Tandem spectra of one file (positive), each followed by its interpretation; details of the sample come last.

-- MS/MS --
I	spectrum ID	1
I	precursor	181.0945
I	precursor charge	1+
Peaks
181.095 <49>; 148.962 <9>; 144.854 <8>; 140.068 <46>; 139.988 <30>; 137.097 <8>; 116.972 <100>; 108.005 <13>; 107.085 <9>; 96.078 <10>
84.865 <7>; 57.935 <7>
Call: Best ion formula, uncertain: C7H14N2NaO2+. Some main peaks are unassigned, so the spectrum may be mixed. Eluted at 8.6 min.

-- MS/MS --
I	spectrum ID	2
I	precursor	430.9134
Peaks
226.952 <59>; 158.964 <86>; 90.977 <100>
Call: Reads as salt cluster ion (C6H6O12Na7+). Eluted at 8.6 min.

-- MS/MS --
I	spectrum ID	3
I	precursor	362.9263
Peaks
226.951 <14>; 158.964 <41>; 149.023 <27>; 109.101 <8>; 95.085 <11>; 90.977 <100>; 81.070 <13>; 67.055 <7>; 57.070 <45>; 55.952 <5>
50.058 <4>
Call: Likely inorganic or metal-containing ion. Eluted at 8.6 min.

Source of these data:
Source given for the study: environmental samples
Mass spectrometer: Q Exactive
Study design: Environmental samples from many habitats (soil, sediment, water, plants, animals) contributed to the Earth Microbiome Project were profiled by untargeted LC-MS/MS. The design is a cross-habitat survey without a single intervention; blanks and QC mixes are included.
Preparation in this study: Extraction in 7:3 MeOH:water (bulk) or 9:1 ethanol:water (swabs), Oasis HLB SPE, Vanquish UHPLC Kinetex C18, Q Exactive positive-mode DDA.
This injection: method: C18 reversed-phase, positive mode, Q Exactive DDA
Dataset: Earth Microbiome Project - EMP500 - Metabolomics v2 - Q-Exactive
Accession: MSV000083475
